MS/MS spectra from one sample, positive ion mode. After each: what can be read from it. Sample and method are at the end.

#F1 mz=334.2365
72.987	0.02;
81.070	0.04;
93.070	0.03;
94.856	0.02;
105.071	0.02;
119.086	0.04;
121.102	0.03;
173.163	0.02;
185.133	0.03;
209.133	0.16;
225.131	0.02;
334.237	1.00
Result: Fragments with one fitting formula: 119.086 C9H11+, 93.070 C7H9+, 81.070 C6H9+. Ranked ion formulas (unconfirmed): C20H32NO3+ 0.15. Elutes at 241 s.

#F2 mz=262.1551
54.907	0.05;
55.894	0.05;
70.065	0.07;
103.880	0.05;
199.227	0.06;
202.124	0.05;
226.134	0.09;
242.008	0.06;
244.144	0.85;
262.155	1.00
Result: Ion formula probably C14H20N3O2+. (p = 0.84). Elutes at 186 s.
Peak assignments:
  70.065 C4H8N+
  202.124 C13H16NO+ (loss of CH4N2O)
  226.134 C14H16N3+ (loss of 2 H2O)
  244.144 C14H18N3O+ (loss of H2O)
  262.155 C14H20N3O2+ (precursor)

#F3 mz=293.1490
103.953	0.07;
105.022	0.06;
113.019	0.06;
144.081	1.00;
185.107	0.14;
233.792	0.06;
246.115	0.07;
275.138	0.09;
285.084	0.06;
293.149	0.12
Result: Ion C15H21N2O4+, likely [M+H]+ of C15H20N2O4; structure open. (p = 0.79). Elutes at 89 s.
Peak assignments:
  144.081 C10H10N+
  185.107 C12H13N2+
  275.138 C15H19N2O3+ (loss of H2O)
  293.149 C15H21N2O4+ (precursor)
Ranked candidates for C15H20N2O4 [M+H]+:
  2-[2-(1H-indol-3-yl)ethylamino]oxane-3,4,5-triol, OC1COC(NCCc2c[nH]c3ccccc23)C(O)C1O (8%)
  OCC(O)C(O)C(O)C1NCCc2c1[nH]c1ccccc21 (in silico) (8%)
  none of these (84%)

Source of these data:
Source: Rattus norvegicus
Acquired on: Q Exactive
Material: cecum
Extract: 50% MeOH
Method: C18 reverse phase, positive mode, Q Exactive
Setting: site MI
Title: CMI - SEED - Cecum Metabolomics
